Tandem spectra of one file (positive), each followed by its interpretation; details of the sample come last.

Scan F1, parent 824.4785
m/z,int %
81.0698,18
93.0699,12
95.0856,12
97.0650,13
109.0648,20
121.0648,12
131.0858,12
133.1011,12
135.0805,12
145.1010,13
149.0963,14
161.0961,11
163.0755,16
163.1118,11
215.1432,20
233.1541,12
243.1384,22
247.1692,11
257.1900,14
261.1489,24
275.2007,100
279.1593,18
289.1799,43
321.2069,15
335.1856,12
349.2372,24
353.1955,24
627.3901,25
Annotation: Ion C43H70NO14+, likely [M+NH4]+ of C43H66O14; structure open. tR 632 s.
Peak assignments: 627.3901 C37H55O8+; 353.1955 C19H29O6+; 349.2372 C21H33O4+; 335.1856 C19H27O5+; 321.2069 C19H29O4+; 289.1799 C18H25O3+; 279.1593 C16H23O4+; 275.2007 C18H27O2+; 261.1489 C16H21O3+; 257.1900 C18H25O+; 247.1692 C16H23O2+; 243.1384 C16H19O2+; 233.1541 C15H21O2+; 215.1432 C15H19O+; 163.1118 C11H15O+; 163.0755 C10H11O2+; 161.0961 C11H13O+; 149.0963 C10H13O+; 145.1010 C11H13+; 135.0805 C9H11O+; 133.1011 C10H13+; 131.0858 C10H11+; 121.0648 C8H9O+; 109.0648 C7H9O+; 97.0650 C6H9O+; 95.0856 C7H11+; 93.0699 C7H9+; 81.0698 C6H9+

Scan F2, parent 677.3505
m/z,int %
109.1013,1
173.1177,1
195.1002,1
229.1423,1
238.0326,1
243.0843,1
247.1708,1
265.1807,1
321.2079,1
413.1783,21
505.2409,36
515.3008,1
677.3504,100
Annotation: Formula: undetermined. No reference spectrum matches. tR 572 s.

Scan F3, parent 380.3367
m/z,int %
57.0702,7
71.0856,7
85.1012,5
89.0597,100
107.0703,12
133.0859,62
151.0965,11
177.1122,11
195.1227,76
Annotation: Tentatively 3,6,9,12-Tetraoxatetracosan-1-ol, CCCCCCCCCCCCOCCOCCOCCOCCO or a related isomer (C20H42O5, [M+NH4]+). Likely class: Organooxygen compounds. tR 662 s.
Possible structures for C20H42O5 [M+NH4]+ (probability): 3,6,9,12-Tetraoxatetracosan-1-ol, CCCCCCCCCCCCOCCOCCOCCOCCO: 69%; 2-[2-[2-(2-dodecan-2-yloxyethoxy)ethoxy]ethoxy]ethanol, CCCCCCCCCCC(C)OCCOCCOCCOCCO: 9%; 2-[2-[2-(2-dodecan-3-yloxyethoxy)ethoxy]ethoxy]ethanol, CCCCCCCCCC(CC)OCCOCCOCCOCCO: 6%; not listed: 16%
Peak assignments: 195.1227 C8H19O5+; 151.0965 C6H15O4+; 107.0703 C4H11O3+; 85.1012 C6H13+; 71.0856 C5H11+; 57.0702 C4H9+

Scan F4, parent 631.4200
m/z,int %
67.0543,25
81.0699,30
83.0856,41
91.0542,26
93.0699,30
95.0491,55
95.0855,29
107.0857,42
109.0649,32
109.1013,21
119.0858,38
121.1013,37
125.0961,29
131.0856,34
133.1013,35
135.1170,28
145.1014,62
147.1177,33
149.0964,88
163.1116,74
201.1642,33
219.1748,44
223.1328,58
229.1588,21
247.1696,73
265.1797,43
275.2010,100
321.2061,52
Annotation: Tentative composition C37H59O8+. tR 633 s.
Peak assignments: 321.2061 C19H29O4+; 275.2010 C18H27O2+; 265.1797 C16H25O3+; 247.1696 C16H23O2+; 229.1588 C16H21O+; 223.1328 C13H19O3+; 219.1748 C15H23O+; 201.1642 C15H21+; 163.1116 C11H15O+; 149.0964 C10H13O+; 147.1177 C11H15+; 145.1014 C11H13+; 135.1170 C10H15+; 133.1013 C10H13+; 131.0856 C10H11+; 125.0961 C8H13O+; 121.1013 C9H13+; 119.0858 C9H11+; 109.1013 C8H13+; 109.0649 C7H9O+; 107.0857 C8H11+; 95.0855 C7H11+; 95.0491 C6H7O+; 93.0699 C7H9+; 91.0542 C7H7+; 83.0856 C6H11+; 81.0699 C6H9+; 67.0543 C5H7+

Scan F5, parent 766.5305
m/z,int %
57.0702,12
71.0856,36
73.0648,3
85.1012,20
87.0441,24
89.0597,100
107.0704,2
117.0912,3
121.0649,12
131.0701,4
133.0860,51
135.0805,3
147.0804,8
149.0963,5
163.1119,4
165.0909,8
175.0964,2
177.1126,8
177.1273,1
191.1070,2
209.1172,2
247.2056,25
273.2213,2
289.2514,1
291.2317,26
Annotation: Tentatively CCCCCCCCCc1ccc(OCCOCCOCCOCCOCCOCCOCCOCCOCCOCCOCCOCCO)cc1 or a related isomer (C39H72O13, [M+NH4]+). Likely class: Phenol ethers. tR 792 s.
Possible structures for C39H72O13 [M+NH4]+ (probability): CCCCCCCCCc1ccc(OCCOCCOCCOCCOCCOCCOCCOCCOCCOCCOCCOCCO)cc1: 34%; CCCCCCC(C)(C)c1ccc(OCCOCCOCCOCCOCCOCCOCCOCCOCCOCCOCCOCCO)cc1: 10%; CCC(C)CCC(CC)c1ccc(OCCOCCOCCOCCOCCOCCOCCOCCOCCOCCOCCOCCO)cc1: 6%; CCCCC(CCCC)c1ccc(OCCOCCOCCOCCOCCOCCOCCOCCOCCOCCOCCOCCO)cc1: 3%; not listed: 47%
Peak assignments: 291.2317 C19H31O2+; 247.2056 C17H27O+; 177.1126 C8H17O4+; 165.0909 C10H13O2+; 149.0963 C10H13O+; 147.0804 C10H11O+; 133.0860 C6H13O3+; 131.0701 C6H11O3+; 121.0649 C8H9O+; 89.0597 C4H9O2+; 87.0441 C4H7O2+; 85.1012 C6H13+; 71.0856 C5H11+; 57.0702 C4H9+

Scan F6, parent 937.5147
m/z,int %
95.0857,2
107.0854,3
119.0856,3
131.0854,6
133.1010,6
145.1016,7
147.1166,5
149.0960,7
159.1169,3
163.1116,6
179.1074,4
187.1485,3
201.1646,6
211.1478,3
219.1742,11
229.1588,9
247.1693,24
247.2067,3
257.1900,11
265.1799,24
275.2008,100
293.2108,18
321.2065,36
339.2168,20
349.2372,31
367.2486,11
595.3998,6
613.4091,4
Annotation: Tentatively arabidopside C, CCC=CCC1C(=O)C=CC1CCCCCCCC(=O)OCC(COC1OC(COC2OC(CO)C(O)C(O)C2O)C(O)C(O)C1O)OC(=O)CCCCCC1C=CC(=O)C1CC=CCC or a related isomer (C49H76O17, [M+H]+). tR 627 s.
Possible structures for C49H76O17 [M+H]+ (probability): arabidopside C, CCC=CCC1C(=O)C=CC1CCCCCCCC(=O)OCC(COC1OC(COC2OC(CO)C(O)C(O)C2O)C(O)C(O)C1O)OC(=O)CCCCCC1C=CC(=O)C1CC=CCC: 35%; CCC=CCC1C(=O)C=CC1CCCCCCCC(=O)OC(COC(=O)CCCCCC1C=CC(=O)C1CC=CCC)COC1OC(COC2OC(CO)C(O)C(O)C2O)C(O)C(O)C1O: 9%; not listed: 56%
Peak assignments: 595.3998 C37H55O6+; 367.2486 C21H35O5+; 349.2372 C21H33O4+; 339.2168 C19H31O5+; 321.2065 C19H29O4+; 293.2108 C18H29O3+; 275.2008 C18H27O2+; 265.1799 C16H25O3+; 257.1900 C18H25O+; 247.1693 C16H23O2+; 229.1588 C16H21O+; 219.1742 C15H23O+; 201.1646 C15H21+; 179.1074 C11H15O2+; 163.1116 C11H15O+; 149.0960 C10H13O+; 147.1166 C11H15+; 145.1016 C11H13+; 133.1010 C10H13+; 131.0854 C10H11+

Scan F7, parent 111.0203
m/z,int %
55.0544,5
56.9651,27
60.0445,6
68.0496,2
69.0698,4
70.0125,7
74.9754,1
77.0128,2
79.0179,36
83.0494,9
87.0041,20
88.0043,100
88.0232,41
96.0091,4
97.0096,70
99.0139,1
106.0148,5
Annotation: Formula: undetermined. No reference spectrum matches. tR 404 s.

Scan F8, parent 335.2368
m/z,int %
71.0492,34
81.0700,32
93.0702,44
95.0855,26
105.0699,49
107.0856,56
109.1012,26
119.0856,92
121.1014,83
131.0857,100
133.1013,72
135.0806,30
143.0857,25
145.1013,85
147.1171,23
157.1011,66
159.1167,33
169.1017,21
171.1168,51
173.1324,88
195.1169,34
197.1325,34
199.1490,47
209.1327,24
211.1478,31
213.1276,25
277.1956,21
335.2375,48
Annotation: Tentative composition C24H31O+. tR 601 s.
Peak assignments: 335.2375 C24H31O+ (precursor); 277.1956 C21H25+; 213.1276 C15H17O+; 211.1478 C16H19+; 209.1327 C16H17+; 199.1490 C15H19+; 197.1325 C15H17+; 195.1169 C15H15+; 173.1324 C13H17+; 171.1168 C13H15+; 169.1017 C13H13+; 159.1167 C12H15+; 157.1011 C12H13+; 147.1171 C11H15+; 145.1013 C11H13+; 143.0857 C11H11+; 135.0806 C9H11O+; 133.1013 C10H13+; 131.0857 C10H11+; 121.1014 C9H13+; 119.0856 C9H11+; 109.1012 C8H13+; 107.0856 C8H11+; 105.0699 C8H9+; 95.0855 C7H11+; 93.0702 C7H9+; 81.0700 C6H9+; 71.0492 C4H7O+

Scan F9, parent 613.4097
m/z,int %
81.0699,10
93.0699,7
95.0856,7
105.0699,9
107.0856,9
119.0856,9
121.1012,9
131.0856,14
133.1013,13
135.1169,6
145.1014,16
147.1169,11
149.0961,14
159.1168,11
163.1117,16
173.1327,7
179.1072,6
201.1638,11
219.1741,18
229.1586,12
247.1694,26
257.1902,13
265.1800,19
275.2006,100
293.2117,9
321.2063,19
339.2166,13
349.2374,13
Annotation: Ion C37H57O7+, likely [M+H]+ of C37H56O7; structure open. tR 627 s.
Possible structures for C37H56O7 [M+H]+ (probability): CCC=CCC1C(=O)C=CC1CCCCCCCC(=O)OCC(CO)OC(=O)CCCCCC1C=CC(=O)C1CC=CCC (in silico): 12%; CCC=CCC1C(=O)C=CC1CCCCCCCC(=O)OC(CO)COC(=O)CCCCCC1C=CC(=O)C1CC=CCC (in silico): 5%; not listed: 83%
Peak assignments: 349.2374 C21H33O4+; 339.2166 C19H31O5+; 321.2063 C19H29O4+; 293.2117 C18H29O3+; 275.2006 C18H27O2+; 265.1800 C16H25O3+; 257.1902 C18H25O+; 247.1694 C16H23O2+; 229.1586 C16H21O+; 219.1741 C15H23O+; 201.1638 C15H21+; 179.1072 C11H15O2+; 173.1327 C13H17+; 163.1117 C11H15O+; 159.1168 C12H15+; 149.0961 C10H13O+; 147.1169 C11H15+; 145.1014 C11H13+; 135.1169 C10H15+; 133.1013 C10H13+; 131.0856 C10H11+; 121.1012 C9H13+; 119.0856 C9H11+; 107.0856 C8H11+; 105.0699 C8H9+; 95.0856 C7H11+; 93.0699 C7H9+; 81.0699 C6H9+

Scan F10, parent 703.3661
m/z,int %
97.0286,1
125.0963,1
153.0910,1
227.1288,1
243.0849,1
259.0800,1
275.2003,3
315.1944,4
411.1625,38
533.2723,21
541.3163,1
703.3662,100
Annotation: Tentative composition C36H56NaO12+. tR 613 s.
Peak assignments: 703.3662 C36H56NaO12+ (precursor); 533.2723 C27H42NaO9+; 411.1625 C18H28NaO9+; 275.2003 C18H27O2+

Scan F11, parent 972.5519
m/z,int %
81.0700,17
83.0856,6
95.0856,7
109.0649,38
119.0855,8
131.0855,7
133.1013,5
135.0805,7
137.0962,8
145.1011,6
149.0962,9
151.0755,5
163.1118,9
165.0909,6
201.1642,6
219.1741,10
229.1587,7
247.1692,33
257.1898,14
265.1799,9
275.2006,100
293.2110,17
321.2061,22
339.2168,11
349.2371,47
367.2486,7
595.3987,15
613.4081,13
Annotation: Ion C49H82NO18+, likely [M+NH4]+ of C49H78O18; structure open. tR 622 s.
Peak assignments: 595.3987 C37H55O6+; 367.2486 C21H35O5+; 349.2371 C21H33O4+; 339.2168 C19H31O5+; 321.2061 C19H29O4+; 293.2110 C18H29O3+; 275.2006 C18H27O2+; 265.1799 C16H25O3+; 257.1898 C18H25O+; 247.1692 C16H23O2+; 229.1587 C16H21O+; 219.1741 C15H23O+; 201.1642 C15H21+; 165.0909 C10H13O2+; 163.1118 C11H15O+; 151.0755 C9H11O2+; 149.0962 C10H13O+; 145.1011 C11H13+; 137.0962 C9H13O+; 135.0805 C9H11O+; 133.1013 C10H13+; 131.0855 C10H11+; 119.0855 C9H11+; 109.0649 C7H9O+; 95.0856 C7H11+; 83.0856 C6H11+; 81.0700 C6H9+

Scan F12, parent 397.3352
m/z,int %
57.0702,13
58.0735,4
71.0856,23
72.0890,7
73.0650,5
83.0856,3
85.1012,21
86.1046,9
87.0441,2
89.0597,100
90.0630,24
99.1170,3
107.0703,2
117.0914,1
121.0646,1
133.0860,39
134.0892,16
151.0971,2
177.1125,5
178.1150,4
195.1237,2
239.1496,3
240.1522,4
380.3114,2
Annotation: Ion C20H46NO6+, likely [M+NH4]+ of C20H42O6; structure open. Likely class: Organooxygen compounds. The selected precursor is its M+1 isotope peak. tR 649 s.

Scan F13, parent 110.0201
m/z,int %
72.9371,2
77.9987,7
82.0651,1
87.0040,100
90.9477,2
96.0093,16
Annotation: Reads as magnesium adduct ion (MgC2H4N3O+). tR 899 s.

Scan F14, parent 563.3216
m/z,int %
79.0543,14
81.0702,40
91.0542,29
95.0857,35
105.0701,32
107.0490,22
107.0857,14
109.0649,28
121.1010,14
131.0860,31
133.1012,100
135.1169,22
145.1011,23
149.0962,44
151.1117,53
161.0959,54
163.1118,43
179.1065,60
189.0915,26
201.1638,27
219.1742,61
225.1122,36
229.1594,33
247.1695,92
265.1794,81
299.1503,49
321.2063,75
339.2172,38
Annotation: Tentative composition C31H47O9+. tR 548 s.
Peak assignments: 339.2172 C19H31O5+; 321.2063 C19H29O4+; 265.1794 C16H25O3+; 247.1695 C16H23O2+; 229.1594 C16H21O+; 225.1122 C12H17O4+; 219.1742 C15H23O+; 201.1638 C15H21+; 189.0915 C12H13O2+; 179.1065 C11H15O2+; 163.1118 C11H15O+; 161.0959 C11H13O+; 151.1117 C10H15O+; 149.0962 C10H13O+; 145.1011 C11H13+; 135.1169 C10H15+; 133.1012 C10H13+; 131.0860 C10H11+; 121.1010 C9H13+; 109.0649 C7H9O+; 107.0857 C8H11+; 107.0490 C7H7O+; 105.0701 C8H9+; 95.0857 C7H11+; 91.0542 C7H7+; 81.0702 C6H9+; 79.0543 C6H7+

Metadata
Sample origin: Arabidopsis thaliana
Instrument: Q Exactive
Genotype: tt4-2 mutant expressing kava CHS
Study: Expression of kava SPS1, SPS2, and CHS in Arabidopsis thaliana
